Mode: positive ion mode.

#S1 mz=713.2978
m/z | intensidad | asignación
83.0497 | 1 | 
111.0443 | 2 | C6H7O2+
129.0549 | 1 | C6H9O3+
155.0701 | 6 | C8H11O3+
169.0474 | 1 | C6H10NaO4+
173.0808 | 8 | C8H13O4+
195.0632 | 1 | C8H12NaO4+
241.1030 | 1 | 
341.1206 | 3 | C14H22NaO8+
367.1380 | 1 | C16H24NaO8+
369.1518 | 19 | C16H26NaO8+
395.1668 | 9 | 
413.1780 | 1 | C18H30NaO9+
541.2254 | 21 | C24H38NaO12+ (loss of C8H12O4)
567.2405 | 18 | 
713.2987 | 100 | C32H50NaO16+ precursor
Best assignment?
C32H50NaO16+; most likely C32H50O16 as [M+Na]+. No structure assigned. Class: Carboxylic acids and derivatives. This ion alone may not settle the call. Estimated probability 0.88. Observed at 9.1 min.

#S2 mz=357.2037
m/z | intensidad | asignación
81.0705 | 5 | C6H9+
90.9771 | 3 | 
93.0701 | 4 | C7H9+
95.0858 | 5 | C7H11+
105.0701 | 6 | C8H9+
109.0652 | 3 | C7H9O+
109.1016 | 4 | C8H13+
111.0807 | 3 | C7H11O+
119.0855 | 5 | C9H11+
121.1018 | 3 | C9H13+
145.1013 | 4 | C11H13+
147.0814 | 4 | C10H11O+
159.0807 | 3 | C11H11O+ (loss of C9H19NaO3)
183.1167 | 3 | C14H15+ (loss of C6H15NaO4)
209.1330 | 3 | 
293.1899 | 5 | 
311.1648 | 4 | 
311.2028 | 4 | 
313.2140 | 8 | C19H30NaO2+ (loss of CO2)
339.1584 | 7 | 
339.1949 | 13 | 
357.2046 | 100 | C20H30NaO4+ precursor
Identity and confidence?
Tentative composition C20H30NaO4+. Estimated probability 0.69. Observed at 8.9 min.

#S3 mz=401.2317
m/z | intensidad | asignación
81.0704 | 10 | C6H9+
85.0652 | 9 | C5H9O+
91.0547 | 30 | C7H7+
93.0702 | 13 | C7H9+
95.0858 | 9 | C7H11+
105.0703 | 16 | C8H9+
107.0858 | 10 | C8H11+
109.1011 | 9 | C8H13+
117.0700 | 9 | C9H9+
119.0858 | 14 | C9H11+
135.0805 | 8 | 
137.0597 | 25 | C8H9O2+
145.1012 | 36 | C11H13+
147.1166 | 45 | C11H15+
151.0755 | 11 | C9H11O2+
173.0960 | 23 | C12H13O+
175.1117 | 27 | C12H15O+
191.1066 | 19 | C12H15O2+
193.1222 | 42 | C12H17O2+
365.2114 | 11 | C24H29O3+ (loss of 2 H2O)
383.2212 | 38 | 
401.2309 | 100 | C24H33O5+ precursor
Which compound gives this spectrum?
C24H33O5+; most likely C24H32O5 as [M+H]+. No structure assigned. Estimated probability 0.81. Observed at 9.3 min.

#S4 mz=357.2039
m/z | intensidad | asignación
81.0706 | 4 | C6H9+
91.0548 | 3 | C7H7+
93.0708 | 4 | C7H9+
97.0654 | 4 | C6H9O+
107.0860 | 4 | C8H11+
109.0649 | 3 | C7H9O+
119.0859 | 6 | C9H11+
133.1013 | 4 | C10H13+
137.0966 | 3 | C9H13O+
147.1163 | 3 | C11H15+
157.1011 | 3 | C12H13+
159.1173 | 5 | C12H15+ (loss of C8H15NaO4)
187.1123 | 4 | C13H15O+ (loss of C7H15NaO3)
201.1257 | 3 | C12H18NaO+ (loss of C8H12O3)
251.1799 | 5 | C19H23+ (loss of CH7NaO4)
295.2029 | 3 | C19H28NaO+ (loss of CH2O3)
311.1654 | 3 | 
311.2007 | 7 | 
313.2126 | 12 | 
339.1590 | 5 | 
339.1948 | 9 | 
357.2041 | 100 | C20H30NaO4+ precursor
What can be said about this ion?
C20H30NaO4+; most likely C20H30O4 as [M+Na]+. No structure assigned. A better scan would help confirm this. Estimated probability 0.77. Observed at 9.0 min.

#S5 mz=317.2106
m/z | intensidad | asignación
81.0706 | 13 | C6H9+
93.0703 | 14 | C7H9+
95.0860 | 16 | C7H11+
107.0858 | 15 | C8H11+
109.1015 | 23 | C8H13+
119.0858 | 18 | C9H11+ (loss of C11H18O3)
121.1014 | 13 | C9H13+ (loss of C11H16O3)
133.1011 | 20 | C10H13+ (loss of C10H16O3)
137.0963 | 17 | C9H13O+ (loss of C11H16O2)
157.1013 | 15 | C12H13+ (loss of C8H16O3)
159.1167 | 17 | C12H15+ (loss of C8H14O3)
173.1326 | 21 | C13H17+ (loss of C7H12O3)
183.1165 | 16 | C14H15+ (loss of C6H14O3)
203.1431 | 32 | C14H19O+ (loss of C6H10O2)
211.1117 | 41 | 
229.1231 | 15 | C15H17O2+ (loss of C5H12O)
253.1594 | 13 | C18H21O+ (loss of C2H8O2)
271.1696 | 29 | C18H23O2+ (loss of C2H6O)
271.2057 | 19 | C19H27O+ (loss of CH2O2)
299.1644 | 15 | 
299.2007 | 22 | C20H27O2+ (loss of H2O)
317.2111 | 100 | C20H29O3+ precursor
Annotation?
The ion is C20H29O3+. Estimated probability 1.00. Observed at 9.2 min.

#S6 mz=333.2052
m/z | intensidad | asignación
81.0705 | 12 | C6H9+
95.0863 | 14 | C7H11+
107.0859 | 15 | C8H11+
109.1015 | 18 | C8H13+
119.0857 | 18 | C9H11+
121.1014 | 18 | C9H13+
133.1010 | 16 | C10H13+
135.0809 | 12 | 
145.1013 | 17 | C11H13+ (loss of C9H16O4)
149.0967 | 12 | C10H13O+ (loss of C10H16O3)
159.1171 | 12 | C12H15+ (loss of C8H14O4)
161.0964 | 11 | C11H13O+ (loss of C9H16O3)
171.1167 | 17 | C13H15+ (loss of C7H14O4)
173.1330 | 13 | C13H17+ (loss of C7H12O4)
255.1736 | 16 | 
269.1904 | 25 | C19H25O+ (loss of CH2O2 + H2O)
287.1162 | 19 | 
287.2011 | 25 | C19H27O2+ (loss of CH2O2)
297.1842 | 15 | 
315.1579 | 14 | 
315.1936 | 76 | 
333.2051 | 100 | C20H29O4+ precursor
What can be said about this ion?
The ion is C20H29O4+. Estimated probability 0.99. Observed at 9.2 min.

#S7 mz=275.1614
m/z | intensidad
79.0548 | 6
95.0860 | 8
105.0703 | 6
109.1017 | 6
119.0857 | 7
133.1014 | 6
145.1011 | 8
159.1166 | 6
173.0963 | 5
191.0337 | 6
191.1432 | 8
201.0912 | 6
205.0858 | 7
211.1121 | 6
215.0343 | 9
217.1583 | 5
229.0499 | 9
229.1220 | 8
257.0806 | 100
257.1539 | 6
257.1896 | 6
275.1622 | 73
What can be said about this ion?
Fragments with one fitting formula: 133.1014 C10H13+, 119.0857 C9H11+, 109.1017 C8H13+, 105.0703 C8H9+, 95.0860 C7H11+, 79.0548 C6H7+. Observed at 9.2 min.

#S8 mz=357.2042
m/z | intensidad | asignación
93.0702 | 6 | C7H9+
95.0860 | 10 | C7H11+
105.0702 | 6 | C8H9+
107.0858 | 7 | C8H11+
119.0856 | 5 | C9H11+
133.1013 | 5 | C10H13+
159.1168 | 6 | C12H15+ (loss of C8H15NaO4)
173.1327 | 5 | C13H17+ (loss of C7H13NaO4)
209.1172 | 8 | C12H17O3+ (loss of C8H13NaO)
210.1205 | 15 | 
237.1122 | 8 | C13H17O4+ (loss of C7H13Na)
238.1154 | 20 | 
254.2487 | 10 | 
256.1261 | 7 | 
294.1773 | 5 | 
311.2007 | 5 | 
312.1880 | 10 | 
313.1775 | 5 | C18H26NaO3+ (loss of C2H4O)
313.2135 | 6 | C19H30NaO2+ (loss of CO2)
339.1606 | 17 | 
339.1936 | 18 | C20H28NaO3+ (loss of H2O)
357.2044 | 100 | C20H30NaO4+ precursor
Best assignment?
Tentative composition C20H30NaO4+. This ion alone may not settle the call. Estimated probability 0.59. Observed at 9.2 min.

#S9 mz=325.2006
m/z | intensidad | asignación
81.0704 | 6 | C6H9+
93.0702 | 3 | 
95.0860 | 6 | C7H11+
99.0808 | 3 | 
107.0859 | 3 | 
109.0653 | 4 | 
109.1016 | 5 | C8H13+
111.0444 | 5 | C6H7O2+
121.1015 | 4 | C9H13+
153.0545 | 8 | C8H9O3+ (loss of C10H20O2)
165.1273 | 17 | C11H17O+ (loss of C7H12O4)
181.0495 | 7 | C9H9O4+ (loss of C9H20O)
181.1584 | 6 | C12H21O+ (loss of C6H8O4)
191.1067 | 6 | C12H15O2+ (loss of C6H14O3)
209.1172 | 100 | C12H17O3+ (loss of C6H12O2)
219.1015 | 3 | 
237.1120 | 85 | C13H17O4+ (loss of C5H12O)
261.2211 | 7 | 
269.1381 | 15 | C14H21O5+ (loss of C4H8)
289.2164 | 17 | 
293.1744 | 8 | C17H25O4+ (loss of CH4O)
307.2269 | 28 | 
What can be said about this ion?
Tentative composition C18H29O5+. Estimated probability 0.54. Observed at 10.1 min.

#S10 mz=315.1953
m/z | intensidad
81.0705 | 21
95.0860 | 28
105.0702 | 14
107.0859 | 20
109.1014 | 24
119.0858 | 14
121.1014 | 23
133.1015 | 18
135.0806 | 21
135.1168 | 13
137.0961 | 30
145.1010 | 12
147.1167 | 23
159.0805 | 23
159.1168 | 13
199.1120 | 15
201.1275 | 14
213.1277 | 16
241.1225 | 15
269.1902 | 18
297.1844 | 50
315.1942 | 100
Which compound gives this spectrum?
Neutral losses: CH2O2 to 269.1902. Fragments with one fitting formula: 159.1168 C12H15+, 159.0805 C11H11O+, 147.1167 C11H15+, 145.1010 C11H13+, 137.0961 C9H13O+, 135.1168 C10H15+, 133.1015 C10H13+, 121.1014 C9H13+, 119.0858 C9H11+, 109.1014 C8H13+, 107.0859 C8H11+, 105.0702 C8H9+, 95.0860 C7H11+, 81.0705 C6H9+. Observed at 10.0 min.

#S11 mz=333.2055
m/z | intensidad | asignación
81.0704 | 17 | C6H9+
95.0496 | 16 | C6H7O+
95.0860 | 15 | C7H11+
105.0701 | 10 | C8H9+
107.0858 | 21 | C8H11+
109.1015 | 21 | C8H13+
119.0859 | 16 | C9H11+
121.1014 | 14 | C9H13+
123.1169 | 12 | C9H15+
125.0597 | 14 | C7H9O2+
133.1011 | 11 | C10H13+
145.1009 | 10 | C11H13+ (loss of C9H16O4)
151.1118 | 12 | C10H15O+ (loss of C10H14O3)
159.1167 | 11 | C12H15+ (loss of C8H14O4)
191.1430 | 11 | C13H19O+ (loss of C7H10O3)
219.1373 | 15 | 
269.1901 | 11 | C19H25O+ (loss of CH2O2 + H2O)
273.1842 | 12 | 
287.2004 | 15 | C19H27O2+ (loss of CH2O2)
297.1843 | 14 | 
315.1948 | 47 | 
333.2047 | 100 | C20H29O4+ precursor
What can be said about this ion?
The ion is C20H29O4+. Estimated probability 1.00. Observed at 9.9 min.
Candidates for C20H28O4 [M+H]+, with the chance of each: Marrubiin, CC1CC2OC(=O)C3(C)CCCC(C)(C23)C1(O)CCc1ccoc1 (0.16) | pinusolidic acid, C=C1CCC2C(C)(C(=O)O)CCCC2(C)C1CCC1=CCOC1=O (0.10) | CC1=C(C=O)CC2C1(C)CCC(C)C2(C)CCC(C=O)=CC(=O)O (0.03) | Premarrubiin, CC1CC2OC(=O)C3(C)CCCC(C)(C23)C12CCC1(C=CCO1)O2 (0.03) | not listed (0.68)

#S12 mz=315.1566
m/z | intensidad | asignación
81.0704 | 24 | C6H9+
93.0703 | 10 | C7H9+
95.0859 | 26 | C7H11+
105.0704 | 9 | C8H9+
107.0859 | 10 | C8H11+
109.1015 | 17 | C8H13+
119.0858 | 9 | C9H11+ (loss of C8H13NaO4)
121.1014 | 10 | C9H13+ (loss of C8H11NaO4)
123.1168 | 10 | C9H15+ (loss of C8H9NaO4)
133.1012 | 9 | C10H13+ (loss of C7H11NaO4)
145.1011 | 9 | C11H13+ (loss of C6H11NaO4)
147.1171 | 8 | C11H15+ (loss of C6H9NaO4)
157.1012 | 8 | C12H13+ (loss of C5H11NaO4)
159.1170 | 9 | C12H15+ (loss of C5H9NaO4)
171.1172 | 9 | C13H15+ (loss of C4H9NaO4)
173.1322 | 12 | C13H17+ (loss of C4H7NaO4)
261.2211 | 9 | 
269.1894 | 12 | 
279.2316 | 18 | 
297.1487 | 8 | 
297.1849 | 22 | 
315.1569 | 100 | C17H24NaO4+ precursor
Annotation?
Tentative composition C17H24NaO4+. Estimated probability 0.63. Observed at 9.4 min.

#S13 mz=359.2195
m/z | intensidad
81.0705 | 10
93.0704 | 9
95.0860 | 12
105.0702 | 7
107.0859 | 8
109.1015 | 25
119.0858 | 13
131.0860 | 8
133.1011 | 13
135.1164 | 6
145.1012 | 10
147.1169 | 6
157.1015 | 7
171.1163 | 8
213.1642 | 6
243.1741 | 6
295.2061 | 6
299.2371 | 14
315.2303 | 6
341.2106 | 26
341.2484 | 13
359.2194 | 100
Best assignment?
Neutral losses: H2O to 341.2106, CO2 to 315.2303. Fragments with one fitting formula: 157.1015 C12H13+, 147.1169 C11H15+, 145.1012 C11H13+, 133.1011 C10H13+, 131.0860 C10H11+, 119.0858 C9H11+, 109.1015 C8H13+, 107.0859 C8H11+, 105.0702 C8H9+, 95.0860 C7H11+, 93.0704 C7H9+, 81.0705 C6H9+. Observed at 9.7 min.

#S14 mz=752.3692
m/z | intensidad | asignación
83.0496 | 4 | C5H7O+
101.0600 | 5 | C5H9O2+
111.0444 | 13 | C6H7O2+
129.0546 | 7 | C6H9O3+
155.0702 | 51 | C8H11O3+
173.0808 | 100 | C8H13O4+
217.1069 | 14 | C10H17O5+
245.1383 | 12 | C12H21O5+
345.1543 | 37 | C16H25O8+
373.1853 | 5 | C18H29O8+
517.2285 | 8 | C24H37O12+
545.2569 | 3 | 
What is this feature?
C34H58NO17+; most likely C34H54O17 as [M+NH4]+. No structure assigned. Class: Carboxylic acids and derivatives. Estimated probability 0.86. Observed at 8.9 min.

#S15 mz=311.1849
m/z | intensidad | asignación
81.0705 | 15 | C6H9+
85.0653 | 11 | C5H9O+
95.0860 | 21 | C7H11+
107.0858 | 15 | C8H11+
109.1014 | 15 | C8H13+
119.0857 | 10 | C9H11+ (loss of C8H16O5)
121.1015 | 11 | C9H13+ (loss of C8H14O5)
137.0598 | 21 | C8H9O2+ (loss of C9H18O3)
145.1014 | 11 | C11H13+ (loss of C6H14O5)
163.1120 | 17 | C11H15O+ (loss of C6H12O4)
173.0961 | 14 | 
191.1066 | 80 | C12H15O2+ (loss of C5H12O3)
193.1218 | 27 | C12H17O2+ (loss of C5H10O3)
201.0912 | 12 | 
203.1798 | 10 | C15H23+ (loss of C2H4O5)
209.1168 | 28 | C12H17O3+ (loss of C5H10O2)
219.1015 | 100 | 
237.1120 | 97 | C13H17O4+ (loss of C4H10O)
247.1691 | 21 | C16H23O2+ (loss of CH2O2 + H2O)
255.1224 | 22 | C13H19O5+ (loss of C4H8)
275.1646 | 15 | C17H23O3+ (loss of 2 H2O)
293.1772 | 26 | 
Identity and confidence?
The ion is C17H27O5+. Estimated probability 0.99. Observed at 8.9 min.

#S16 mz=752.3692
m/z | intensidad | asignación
83.0497 | 8 | C5H7O+
99.9755 | 4 | 
111.0444 | 16 | C6H7O2+
129.0549 | 9 | C6H9O3+
155.0700 | 45 | C8H11O3+
173.0808 | 100 | C8H13O4+
201.1127 | 9 | C10H17O4+
217.1065 | 27 | 
245.1385 | 5 | C12H21O5+
345.1542 | 17 | C16H25O8+
357.7914 | 4 | 
373.1869 | 13 | C18H29O8+
535.2278 | 5 | 
545.2582 | 11 | 
Annotation?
C34H58NO17+; most likely C34H54O17 as [M+NH4]+. No structure assigned. Estimated probability 0.85. Observed at 9.1 min.

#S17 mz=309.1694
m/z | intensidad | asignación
81.0705 | 20 | C6H9+
93.0704 | 9 | C7H9+
95.0860 | 19 | C7H11+
105.0702 | 12 | C8H9+
107.0857 | 14 | C8H11+
109.1013 | 17 | C8H13+
111.0806 | 9 | C7H11O+ (loss of C10H14O4)
113.0599 | 14 | C6H9O2+ (loss of C11H16O3)
119.0856 | 11 | C9H11+ (loss of C8H14O5)
121.1015 | 16 | C9H13+ (loss of C8H12O5)
123.1171 | 12 | C9H15+ (loss of C8H10O5)
133.1015 | 11 | C10H13+ (loss of C7H12O5)
135.0804 | 10 | 
135.1171 | 9 | C10H15+ (loss of C7H10O5)
149.0967 | 10 | C10H13O+ (loss of C7H12O4)
175.1117 | 9 | C12H15O+ (loss of C5H10O4)
207.1021 | 13 | C12H15O3+ (loss of C5H10O2)
235.0946 | 9 | 
273.1845 | 13 | 
291.1595 | 47 | C17H23O4+ (loss of H2O)
291.1957 | 25 | 
309.1696 | 100 | C17H25O5+ precursor
Annotation?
Tentative composition C17H25O5+. Estimated probability 0.75. Observed at 9.2 min.

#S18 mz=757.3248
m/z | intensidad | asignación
83.0499 | 3 | C5H7O+
83.0861 | 4 | C6H11+
111.0441 | 5 | C6H7O2+
155.0702 | 19 | C8H11O3+
169.0472 | 9 | C6H10NaO4+
173.0815 | 14 | C8H13O4+
195.0635 | 8 | C8H12NaO4+
241.1044 | 13 | C10H18NaO5+
242.8574 | 3 | 
307.7827 | 3 | 
335.8963 | 3 | 
341.1191 | 19 | 
349.8364 | 3 | 
367.1363 | 13 | C16H24NaO8+
413.1770 | 19 | 
437.3713 | 3 | 
439.1934 | 14 | C20H32NaO9+
513.1957 | 12 | C22H34NaO12+
539.2093 | 13 | C24H36NaO12+
585.2526 | 10 | C26H42NaO13+ (loss of C8H12O4)
705.1428 | 3 | 
757.3254 | 100 | C34H54NaO17+ precursor
What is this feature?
C34H54NaO17+; most likely C34H54O17 as [M+Na]+. No structure assigned. This ion alone may not settle the call. Estimated probability 0.80. Observed at 8.9 min.

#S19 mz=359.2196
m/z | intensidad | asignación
81.0705 | 5 | C6H9+
93.0703 | 5 | C7H9+
95.0858 | 5 | C7H11+
105.0703 | 6 | C8H9+
107.0859 | 8 | C8H11+
109.1013 | 6 | C8H13+
121.1013 | 7 | C9H13+
133.1012 | 6 | C10H13+
135.1171 | 5 | C10H15+
145.1012 | 5 | C11H13+
147.1170 | 5 | C11H15+
153.0525 | 5 | C6H10NaO3+
161.0960 | 4 | C11H13O+ (loss of C9H19NaO3)
209.1326 | 5 | 
296.1931 | 14 | 
313.1796 | 7 | 
313.2142 | 5 | C19H30NaO2+ (loss of CH2O2)
323.2003 | 5 | 
341.1371 | 4 | 
341.1736 | 12 | 
341.2092 | 32 | C20H30NaO3+ (loss of H2O)
359.2194 | 100 | C20H32NaO4+ precursor
What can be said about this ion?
Tentative composition C20H32NaO4+. A better scan would help confirm this. Estimated probability 0.82. Observed at 8.9 min.
Candidates for C20H32O4 [M+Na]+, with the chance of each: Prostaglandin A1, CCCCCC(O)C=CC1C=CC(=O)C1CCCCCCC(=O)O (0.18) | PGB1, CCCCCC(O)C=CC1=C(CCCCCCC(=O)O)C(=O)CC1 (0.12) | not listed (0.70)

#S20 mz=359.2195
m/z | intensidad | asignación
81.0705 | 6 | C6H9+
93.0704 | 5 | C7H9+
95.0858 | 8 | C7H11+
97.0654 | 5 | C6H9O+
105.0702 | 5 | C8H9+
109.1015 | 8 | C8H13+
119.0857 | 4 | C9H11+
121.1014 | 5 | C9H13+
131.0853 | 5 | C10H11+
133.1013 | 5 | C10H13+
143.0857 | 5 | C11H11+
145.1009 | 9 | C11H13+
157.1012 | 5 | C12H13+
159.1170 | 5 | C12H15+
187.1482 | 16 | C14H19+ (loss of C6H13NaO4)
295.2053 | 5 | 
299.1641 | 4 | 
313.2163 | 8 | 
323.1996 | 8 | 
341.1743 | 5 | 
341.2100 | 37 | C20H30NaO3+ (loss of H2O)
359.2194 | 100 | C20H32NaO4+ precursor
What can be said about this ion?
Tentative composition C20H32NaO4+. A better scan would help confirm this. Estimated probability 0.74. Observed at 9.0 min.
Candidates for C20H32O4 [M+Na]+, with the chance of each: Prostaglandin A1, CCCCCC(O)C=CC1C=CC(=O)C1CCCCCCC(=O)O (0.16) | PGB1, CCCCCC(O)C=CC1=C(CCCCCCC(=O)O)C(=O)CC1 (0.10) | not listed (0.74)

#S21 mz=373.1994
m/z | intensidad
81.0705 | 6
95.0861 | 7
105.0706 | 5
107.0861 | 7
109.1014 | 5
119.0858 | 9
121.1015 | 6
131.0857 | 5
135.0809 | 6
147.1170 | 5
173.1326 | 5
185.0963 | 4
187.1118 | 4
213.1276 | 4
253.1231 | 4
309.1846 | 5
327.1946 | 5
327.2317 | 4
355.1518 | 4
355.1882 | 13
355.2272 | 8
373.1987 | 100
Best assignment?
Neutral losses: CH2O2 to 327.1946, CH2O2 + H2O to 309.1846. Fragments with one fitting formula: 173.1326 C13H17+, 147.1170 C11H15+, 131.0857 C10H11+, 121.1015 C9H13+, 119.0858 C9H11+, 109.1014 C8H13+, 107.0861 C8H11+, 95.0861 C7H11+, 81.0705 C6H9+. Observed at 9.1 min.

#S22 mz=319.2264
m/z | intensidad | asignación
81.0704 | 34 | C6H9+
93.0704 | 23 | C7H9+
95.0860 | 40 | C7H11+
105.0704 | 13 | C8H9+
107.0859 | 28 | C8H11+
109.1016 | 29 | C8H13+
119.0858 | 25 | C9H11+
121.1015 | 29 | C9H13+ (loss of C11H18O3)
123.1169 | 16 | C9H15+ (loss of C11H16O3)
133.1013 | 19 | C10H13+ (loss of C10H18O3)
137.0961 | 16 | C9H13O+ (loss of C11H18O2)
145.1009 | 18 | C11H13+ (loss of C9H18O3)
147.1173 | 14 | C11H15+ (loss of C9H16O3)
149.1323 | 15 | C11H17+ (loss of C9H14O3)
159.1169 | 15 | C12H15+ (loss of C8H16O3)
168.0936 | 14 | C13H12+•
173.1325 | 14 | C13H17+ (loss of C7H14O3)
205.1016 | 19 | 
273.2215 | 15 | C19H29O+ (loss of CH2O2)
283.2054 | 16 | C20H27O+ (loss of 2 H2O)
301.2158 | 43 | 
319.2246 | 100 | C20H31O3+ precursor
What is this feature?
The ion is C20H31O3+. Estimated probability 1.00. Observed at 10.1 min.

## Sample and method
Source given for the study: environmental samples
Mass spectrometer: Q Exactive
Preparation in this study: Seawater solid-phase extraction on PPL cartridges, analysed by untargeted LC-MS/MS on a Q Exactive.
Material: coastal sea water DOM
Extract: PPL solid-phase extraction
Project: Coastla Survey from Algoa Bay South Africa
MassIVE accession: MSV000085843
